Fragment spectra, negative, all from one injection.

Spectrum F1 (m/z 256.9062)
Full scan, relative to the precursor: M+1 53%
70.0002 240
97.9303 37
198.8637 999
Likely inorganic or metal-containing ion. This scan alone may not settle the call. Eluted at 1369 s. Energy setting: 21.5.

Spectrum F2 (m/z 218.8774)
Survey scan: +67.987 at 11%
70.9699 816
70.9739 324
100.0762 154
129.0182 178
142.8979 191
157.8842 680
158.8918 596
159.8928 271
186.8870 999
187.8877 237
Likely inorganic or metal-containing ion. Eluted at 1369 s. Energy setting: 21.5.

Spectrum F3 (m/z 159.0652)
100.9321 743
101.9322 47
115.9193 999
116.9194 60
Likely inorganic or metal-containing ion. The spectrum may be mixed. Eluted at 1369 s. Energy setting: 21.5.

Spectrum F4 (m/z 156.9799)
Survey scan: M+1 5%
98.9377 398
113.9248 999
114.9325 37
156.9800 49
Likely inorganic or metal-containing ion. Eluted at 1370 s. Energy setting: 21.5.

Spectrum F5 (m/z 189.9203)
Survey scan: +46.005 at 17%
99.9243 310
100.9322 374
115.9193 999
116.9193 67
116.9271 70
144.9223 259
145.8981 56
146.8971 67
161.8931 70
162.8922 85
Likely inorganic or metal-containing ion. Eluted at 1370 s. Energy setting: 21.5.

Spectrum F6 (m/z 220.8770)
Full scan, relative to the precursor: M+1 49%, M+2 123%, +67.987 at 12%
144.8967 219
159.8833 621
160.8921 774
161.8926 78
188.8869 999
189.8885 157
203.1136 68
Likely inorganic or metal-containing ion. Eluted at 1370 s. Energy setting: 21.5.

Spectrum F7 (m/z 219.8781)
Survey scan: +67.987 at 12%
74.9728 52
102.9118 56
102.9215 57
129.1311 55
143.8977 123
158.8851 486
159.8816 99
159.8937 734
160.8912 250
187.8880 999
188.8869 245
Likely inorganic or metal-containing ion. Eluted at 1370 s. Energy setting: 21.5.

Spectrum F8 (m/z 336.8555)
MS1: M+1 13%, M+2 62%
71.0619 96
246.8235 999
Likely inorganic or metal-containing ion. Eluted at 1370 s. Energy setting: 21.5.

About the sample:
Sample origin: Solanum lycopersicum
Acquired on: Thermo Q Exactive Plus Orbitrap
Study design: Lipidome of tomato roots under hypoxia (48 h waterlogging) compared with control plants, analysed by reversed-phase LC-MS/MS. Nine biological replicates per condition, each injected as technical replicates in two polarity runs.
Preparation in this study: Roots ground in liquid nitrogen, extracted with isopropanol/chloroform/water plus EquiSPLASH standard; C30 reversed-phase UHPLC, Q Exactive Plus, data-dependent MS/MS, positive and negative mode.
Material: roots
Method: C30 reversed phase, negative mode
Strain: Moneymaker
Extract: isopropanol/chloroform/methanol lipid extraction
Treatment: hypoxia (48 h waterlogging)
Title: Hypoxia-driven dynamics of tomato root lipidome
